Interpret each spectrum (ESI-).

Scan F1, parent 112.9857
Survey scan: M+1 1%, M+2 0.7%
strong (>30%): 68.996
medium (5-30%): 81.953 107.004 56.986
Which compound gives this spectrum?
Tentatively Trifluoroacetic acid, O=C(O)C(F)(F)F (C2HF3O2, [M-H]-). Class: Carboxylic acids and derivatives. Confidence 0.60. It comes off at 10.1 min. Energy setting: 40.
Annotated peaks: 68.996 CF3-
Chance of each structure for C2HF3O2 [M-H]-: Trifluoroacetic acid, O=C(O)C(F)(F)F 0.60; 2,2-difluoro-2-hydroxyacetyl fluoride, O=C(F)C(O)(F)F 0.13; difluoromethyl carbonofluoridate, O=C(F)OC(F)F 0.04; other 0.23

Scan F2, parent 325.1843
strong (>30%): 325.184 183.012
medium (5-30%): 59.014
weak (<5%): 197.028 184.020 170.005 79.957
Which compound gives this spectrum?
[M-H]- of C18H30O3S; a weak lead is 4-dodecan-6-ylbenzenesulfonic acid, CCCCCCC(CCCCC)c1ccc(S(=O)(=O)O)cc1 or something close to it. Class: Benzene and substituted derivatives. Confidence 0.52. The spectrum may be mixed. It comes off at 10.1 min. Energy setting: 40.
Annotated peaks: 59.014 C2H3O2-; 183.012 C8H7O3S-; 197.028 C9H9O3S-; 325.184 C18H29O3S- precursor
Chance of each structure for C18H30O3S [M-H]-: 4-dodecan-3-ylbenzenesulfonic acid, CCCCCCCCCC(CC)c1ccc(S(=O)(=O)O)cc1 0.30; 4-dodecan-2-ylbenzenesulfonic acid, CCCCCCCCCCC(C)c1ccc(S(=O)(=O)O)cc1 0.09; 4-dodecan-6-ylbenzenesulfonic acid, CCCCCCC(CCCCC)c1ccc(S(=O)(=O)O)cc1 0.03; 4-(4,6,8-trimethylnonan-3-yl)benzenesulfonic acid, CCC(c1ccc(S(=O)(=O)O)cc1)C(C)CC(C)CC(C)C 0.03; other 0.55

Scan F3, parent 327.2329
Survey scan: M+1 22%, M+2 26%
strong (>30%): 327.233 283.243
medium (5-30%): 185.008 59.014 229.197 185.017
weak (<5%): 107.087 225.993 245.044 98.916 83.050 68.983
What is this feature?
C22H31O2-; most likely C22H32O2 as [M-H]-. No structure assigned. Confidence 0.95. It comes off at 10.1 min. Energy setting: 40.
Annotated peaks: 59.014 C2H3O2-; 83.050 C5H7O-; 107.087 C8H11-; 229.197 C17H25-; 283.243 C21H31-; 327.233 C22H31O2- precursor

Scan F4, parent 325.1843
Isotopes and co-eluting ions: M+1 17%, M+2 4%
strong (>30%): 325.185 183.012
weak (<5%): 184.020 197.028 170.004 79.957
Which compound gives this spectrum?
[M-H]- of C18H30O3S; a weak lead is 4-dodecan-6-ylbenzenesulfonic acid, CCCCCCC(CCCCC)c1ccc(S(=O)(=O)O)cc1 or something close to it. Class: Benzene and substituted derivatives. Confidence 0.52. It comes off at 10.1 min. Energy setting: 40.
Annotated peaks: 183.012 C8H7O3S-; 197.028 C9H9O3S-; 325.185 C18H29O3S- precursor
Chance of each structure for C18H30O3S [M-H]-: 4-dodecan-3-ylbenzenesulfonic acid, CCCCCCCCCC(CC)c1ccc(S(=O)(=O)O)cc1 0.30; 4-dodecan-2-ylbenzenesulfonic acid, CCCCCCCCCCC(C)c1ccc(S(=O)(=O)O)cc1 0.09; 4-dodecan-6-ylbenzenesulfonic acid, CCCCCCC(CCCCC)c1ccc(S(=O)(=O)O)cc1 0.03; 4-(4,6,8-trimethylnonan-3-yl)benzenesulfonic acid, CCC(c1ccc(S(=O)(=O)O)cc1)C(C)CC(C)CC(C)C 0.03; other 0.55

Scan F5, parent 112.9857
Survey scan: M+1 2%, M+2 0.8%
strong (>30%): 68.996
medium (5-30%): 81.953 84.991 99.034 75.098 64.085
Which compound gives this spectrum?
C2F3O2-; most likely C2HF3O2 as [M-H]-. No structure assigned. This scan alone may not settle the call. Confidence 0.91. It comes off at 10.2 min. Energy setting: 40.
Annotated peaks: 68.996 CF3-; 84.991 CF3O-
Chance of each structure for C2HF3O2 [M-H]-: Trifluoroacetic acid, O=C(O)C(F)(F)F 0.37; 2,2-difluoro-2-hydroxyacetyl fluoride, O=C(F)C(O)(F)F 0.20; difluoromethyl carbonofluoridate, O=C(F)OC(F)F 0.03; other 0.40

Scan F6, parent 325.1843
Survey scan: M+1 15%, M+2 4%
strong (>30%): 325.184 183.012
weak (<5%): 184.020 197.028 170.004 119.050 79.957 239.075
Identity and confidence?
[M-H]- of C18H30O3S; a weak lead is 4-dodecan-6-ylbenzenesulfonic acid, CCCCCCC(CCCCC)c1ccc(S(=O)(=O)O)cc1 or something close to it. Class: Benzene and substituted derivatives. Confidence 0.52. It comes off at 10.2 min. Energy setting: 40.
Annotated peaks: 183.012 C8H7O3S-; 197.028 C9H9O3S-; 325.184 C18H29O3S- precursor
Chance of each structure for C18H30O3S [M-H]-: 4-dodecan-3-ylbenzenesulfonic acid, CCCCCCCCCC(CC)c1ccc(S(=O)(=O)O)cc1 0.30; 4-dodecan-2-ylbenzenesulfonic acid, CCCCCCCCCCC(C)c1ccc(S(=O)(=O)O)cc1 0.09; 4-dodecan-6-ylbenzenesulfonic acid, CCCCCCC(CCCCC)c1ccc(S(=O)(=O)O)cc1 0.03; 4-(4,6,8-trimethylnonan-3-yl)benzenesulfonic acid, CCC(c1ccc(S(=O)(=O)O)cc1)C(C)CC(C)CC(C)C 0.03; other 0.55

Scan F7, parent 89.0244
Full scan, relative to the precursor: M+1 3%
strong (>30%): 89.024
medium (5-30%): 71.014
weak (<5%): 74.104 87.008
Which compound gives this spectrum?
C3H5O3-; most likely C3H6O3 as [M-H]-. No structure assigned. It comes off at 10.2 min. Energy setting: 40.

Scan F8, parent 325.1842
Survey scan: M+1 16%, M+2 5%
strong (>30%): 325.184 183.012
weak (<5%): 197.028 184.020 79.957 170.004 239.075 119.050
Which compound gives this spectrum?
[M-H]- of C18H30O3S; a weak lead is 4-dodecan-6-ylbenzenesulfonic acid, CCCCCCC(CCCCC)c1ccc(S(=O)(=O)O)cc1 or something close to it. Class: Benzene and substituted derivatives. Confidence 0.52. It comes off at 10.3 min. Energy setting: 40.
Annotated peaks: 183.012 C8H7O3S-; 197.028 C9H9O3S-; 325.184 C18H29O3S- precursor
Chance of each structure for C18H30O3S [M-H]-: 4-dodecan-3-ylbenzenesulfonic acid, CCCCCCCCCC(CC)c1ccc(S(=O)(=O)O)cc1 0.30; 4-dodecan-2-ylbenzenesulfonic acid, CCCCCCCCCCC(C)c1ccc(S(=O)(=O)O)cc1 0.09; 4-dodecan-6-ylbenzenesulfonic acid, CCCCCCC(CCCCC)c1ccc(S(=O)(=O)O)cc1 0.03; 4-(4,6,8-trimethylnonan-3-yl)benzenesulfonic acid, CCC(c1ccc(S(=O)(=O)O)cc1)C(C)CC(C)CC(C)C 0.03; other 0.55

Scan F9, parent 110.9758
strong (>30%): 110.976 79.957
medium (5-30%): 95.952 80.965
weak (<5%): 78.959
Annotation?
Tentatively Methyl bisulfate, COS(=O)(=O)O (CH4O4S, [M-H]-). Class: Organic sulfuric acids and derivatives. Confidence 0.65. It comes off at 10.3 min. Energy setting: 40.
Annotated peaks: 80.965 HO3S-; 110.976 CH3O4S- precursor
Chance of each structure for CH4O4S [M-H]-: Methyl bisulfate, COS(=O)(=O)O 0.65; other 0.35

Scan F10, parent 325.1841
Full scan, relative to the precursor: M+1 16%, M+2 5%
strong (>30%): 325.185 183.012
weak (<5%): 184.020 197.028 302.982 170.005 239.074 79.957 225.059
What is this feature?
[M-H]- of C18H30O3S; a weak lead is 4-dodecan-6-ylbenzenesulfonic acid, CCCCCCC(CCCCC)c1ccc(S(=O)(=O)O)cc1 or something close to it. Class: Benzene and substituted derivatives. Confidence 0.52. It comes off at 10.3 min. Energy setting: 40.
Annotated peaks: 183.012 C8H7O3S-; 197.028 C9H9O3S-; 325.185 C18H29O3S- precursor
Chance of each structure for C18H30O3S [M-H]-: 4-dodecan-3-ylbenzenesulfonic acid, CCCCCCCCCC(CC)c1ccc(S(=O)(=O)O)cc1 0.30; 4-dodecan-2-ylbenzenesulfonic acid, CCCCCCCCCCC(C)c1ccc(S(=O)(=O)O)cc1 0.09; 4-dodecan-6-ylbenzenesulfonic acid, CCCCCCC(CCCCC)c1ccc(S(=O)(=O)O)cc1 0.03; 4-(4,6,8-trimethylnonan-3-yl)benzenesulfonic acid, CCC(c1ccc(S(=O)(=O)O)cc1)C(C)CC(C)CC(C)C 0.03; other 0.55

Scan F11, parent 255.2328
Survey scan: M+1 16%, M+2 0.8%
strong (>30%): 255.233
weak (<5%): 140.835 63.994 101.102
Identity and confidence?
Ion formula probably C16H31O2-. It comes off at 10.4 min. Energy setting: 40.

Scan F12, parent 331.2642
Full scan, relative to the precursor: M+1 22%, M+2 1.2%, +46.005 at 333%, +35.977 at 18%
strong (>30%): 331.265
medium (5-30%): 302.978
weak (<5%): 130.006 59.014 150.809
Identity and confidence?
Ion formula probably C22H35O2-. This scan alone may not settle the call. It comes off at 10.4 min. Energy setting: 40.

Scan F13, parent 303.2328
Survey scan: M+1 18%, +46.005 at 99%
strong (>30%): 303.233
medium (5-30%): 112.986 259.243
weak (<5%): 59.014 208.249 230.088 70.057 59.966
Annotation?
The ion is C20H31O2-. It comes off at 10.4 min. Energy setting: 40.

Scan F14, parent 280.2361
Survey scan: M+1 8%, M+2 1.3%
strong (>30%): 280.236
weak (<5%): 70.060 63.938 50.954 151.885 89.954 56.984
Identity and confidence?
Ion formula probably C18H31O2-. What was isolated is the M+1 isotope of that ion. It comes off at 10.4 min. Energy setting: 40.

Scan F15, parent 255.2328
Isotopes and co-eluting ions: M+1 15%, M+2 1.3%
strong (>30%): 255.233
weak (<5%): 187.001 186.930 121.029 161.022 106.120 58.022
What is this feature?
Ion formula probably C16H31O2-. It comes off at 10.4 min. Energy setting: 40.

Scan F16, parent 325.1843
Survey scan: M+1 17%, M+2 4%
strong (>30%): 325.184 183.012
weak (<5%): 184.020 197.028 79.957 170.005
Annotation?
[M-H]- of C18H30O3S; a weak lead is 4-dodecan-6-ylbenzenesulfonic acid, CCCCCCC(CCCCC)c1ccc(S(=O)(=O)O)cc1 or something close to it. Class: Benzene and substituted derivatives. Confidence 0.52. It comes off at 10.4 min. Energy setting: 40.
Annotated peaks: 183.012 C8H7O3S-; 197.028 C9H9O3S-; 325.184 C18H29O3S- precursor
Chance of each structure for C18H30O3S [M-H]-: 4-dodecan-3-ylbenzenesulfonic acid, CCCCCCCCCC(CC)c1ccc(S(=O)(=O)O)cc1 0.30; 4-dodecan-2-ylbenzenesulfonic acid, CCCCCCCCCCC(C)c1ccc(S(=O)(=O)O)cc1 0.09; 4-dodecan-6-ylbenzenesulfonic acid, CCCCCCC(CCCCC)c1ccc(S(=O)(=O)O)cc1 0.03; 4-(4,6,8-trimethylnonan-3-yl)benzenesulfonic acid, CCC(c1ccc(S(=O)(=O)O)cc1)C(C)CC(C)CC(C)C 0.03; other 0.55

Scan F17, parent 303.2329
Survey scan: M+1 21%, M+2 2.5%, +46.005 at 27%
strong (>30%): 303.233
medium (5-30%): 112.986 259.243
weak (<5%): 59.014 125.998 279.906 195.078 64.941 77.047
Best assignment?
Ion formula probably C20H31O2-. This scan alone may not settle the call. It comes off at 10.5 min. Energy setting: 40.

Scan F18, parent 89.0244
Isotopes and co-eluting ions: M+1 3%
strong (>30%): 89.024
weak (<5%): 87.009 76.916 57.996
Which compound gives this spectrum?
C3H5O3-; most likely C3H6O3 as [M-H]-. No structure assigned. It comes off at 10.5 min. Energy setting: 40.

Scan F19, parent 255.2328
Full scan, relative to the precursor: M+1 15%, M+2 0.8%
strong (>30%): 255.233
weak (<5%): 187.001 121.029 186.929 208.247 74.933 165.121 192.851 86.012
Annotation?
Ion formula probably C16H31O2-. This scan alone may not settle the call. It comes off at 10.5 min. Energy setting: 40.

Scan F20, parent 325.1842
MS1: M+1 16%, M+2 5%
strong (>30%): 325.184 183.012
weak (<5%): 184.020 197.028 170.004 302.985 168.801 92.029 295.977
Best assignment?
[M-H]- of C18H30O3S; a weak lead is 4-dodecan-6-ylbenzenesulfonic acid, CCCCCCC(CCCCC)c1ccc(S(=O)(=O)O)cc1 or something close to it. Class: Benzene and substituted derivatives. Confidence 0.52. It comes off at 10.5 min. Energy setting: 40.
Annotated peaks: 183.012 C8H7O3S-; 197.028 C9H9O3S-; 325.184 C18H29O3S- precursor
Chance of each structure for C18H30O3S [M-H]-: 4-dodecan-3-ylbenzenesulfonic acid, CCCCCCCCCC(CC)c1ccc(S(=O)(=O)O)cc1 0.30; 4-dodecan-2-ylbenzenesulfonic acid, CCCCCCCCCCC(C)c1ccc(S(=O)(=O)O)cc1 0.09; 4-dodecan-6-ylbenzenesulfonic acid, CCCCCCC(CCCCC)c1ccc(S(=O)(=O)O)cc1 0.03; 4-(4,6,8-trimethylnonan-3-yl)benzenesulfonic acid, CCC(c1ccc(S(=O)(=O)O)cc1)C(C)CC(C)CC(C)C 0.03; other 0.55

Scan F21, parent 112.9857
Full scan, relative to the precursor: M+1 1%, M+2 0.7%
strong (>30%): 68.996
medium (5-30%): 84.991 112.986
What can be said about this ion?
Tentatively Trifluoroacetic acid, O=C(O)C(F)(F)F (C2HF3O2, [M-H]-). Confidence 0.55. It comes off at 10.5 min. Energy setting: 40.
Annotated peaks: 68.996 CF3-; 84.991 CF3O-; 112.986 C2F3O2- precursor
Chance of each structure for C2HF3O2 [M-H]-: Trifluoroacetic acid, O=C(O)C(F)(F)F 0.55; other 0.45

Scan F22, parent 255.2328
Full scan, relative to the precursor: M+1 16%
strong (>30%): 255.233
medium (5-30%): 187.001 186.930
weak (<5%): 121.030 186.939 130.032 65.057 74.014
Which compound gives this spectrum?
Ion formula probably C16H31O2-. It comes off at 10.6 min. Energy setting: 40.

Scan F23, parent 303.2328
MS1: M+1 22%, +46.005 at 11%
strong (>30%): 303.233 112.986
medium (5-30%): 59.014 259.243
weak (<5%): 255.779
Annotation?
C20H31O2-; most likely C20H32O2 as [M-H]-. No structure assigned. It comes off at 10.6 min. Energy setting: 40.

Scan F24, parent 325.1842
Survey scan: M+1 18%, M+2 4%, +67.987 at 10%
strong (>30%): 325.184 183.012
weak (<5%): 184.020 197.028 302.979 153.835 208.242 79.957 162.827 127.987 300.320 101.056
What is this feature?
[M-H]- of C18H30O3S; a weak lead is 4-dodecan-6-ylbenzenesulfonic acid, CCCCCCC(CCCCC)c1ccc(S(=O)(=O)O)cc1 or something close to it. Class: Benzene and substituted derivatives. Confidence 0.51. It comes off at 10.6 min. Energy setting: 40.
Annotated peaks: 183.012 C8H7O3S-; 197.028 C9H9O3S-; 325.184 C18H29O3S- precursor
Chance of each structure for C18H30O3S [M-H]-: 4-dodecan-3-ylbenzenesulfonic acid, CCCCCCCCCC(CC)c1ccc(S(=O)(=O)O)cc1 0.30; 4-dodecan-2-ylbenzenesulfonic acid, CCCCCCCCCCC(C)c1ccc(S(=O)(=O)O)cc1 0.09; 4-dodecan-6-ylbenzenesulfonic acid, CCCCCCC(CCCCC)c1ccc(S(=O)(=O)O)cc1 0.03; 4-(4,6,8-trimethylnonan-3-yl)benzenesulfonic acid, CCC(c1ccc(S(=O)(=O)O)cc1)C(C)CC(C)CC(C)C 0.03; other 0.55

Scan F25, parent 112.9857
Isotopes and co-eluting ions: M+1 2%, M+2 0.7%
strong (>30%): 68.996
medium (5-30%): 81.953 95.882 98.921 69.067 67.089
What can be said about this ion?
Tentatively Trifluoroacetic acid, O=C(O)C(F)(F)F (C2HF3O2, [M-H]-). Class: Carboxylic acids and derivatives. Confidence 0.51. It comes off at 10.6 min. Energy setting: 40.
Annotated peaks: 68.996 CF3-
Chance of each structure for C2HF3O2 [M-H]-: Trifluoroacetic acid, O=C(O)C(F)(F)F 0.51; 2,2-difluoro-2-hydroxyacetyl fluoride, O=C(F)C(O)(F)F 0.10; 3,3,4-trifluorodioxetane, FC1OOC1(F)F 0.04; other 0.35

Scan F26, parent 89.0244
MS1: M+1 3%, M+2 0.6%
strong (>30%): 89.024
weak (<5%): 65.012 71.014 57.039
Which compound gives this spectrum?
C3H5O3-; most likely C3H6O3 as [M-H]-. No structure assigned. It comes off at 10.6 min. Energy setting: 40.

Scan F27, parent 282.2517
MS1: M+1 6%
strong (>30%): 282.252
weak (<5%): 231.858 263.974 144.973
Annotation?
Ion formula probably C18H33O2-. What was isolated is the M+1 isotope of that ion. It comes off at 10.6 min. Energy setting: 40.

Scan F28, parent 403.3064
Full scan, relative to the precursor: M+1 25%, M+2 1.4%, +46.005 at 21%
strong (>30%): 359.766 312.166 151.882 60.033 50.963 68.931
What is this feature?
Ion formula probably C22H43O6-. This scan alone may not settle the call. Some main peaks are unassigned, so the spectrum may be mixed. It comes off at 10.6 min. Energy setting: 40.

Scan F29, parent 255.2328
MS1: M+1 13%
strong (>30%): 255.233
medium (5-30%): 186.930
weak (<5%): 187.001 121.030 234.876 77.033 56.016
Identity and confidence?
Ion formula probably C16H31O2-. It comes off at 10.6 min. Energy setting: 40.

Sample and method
Organism or sample type: Mus musculus
MS platform: Thermo Q Exactive HF hybrid Orbitrap
This injection: genotype: wild type; material: brown adipose tissue; method: negative mode, BEH C18; time: 2 days; treatment: cold exposure 4 C
Data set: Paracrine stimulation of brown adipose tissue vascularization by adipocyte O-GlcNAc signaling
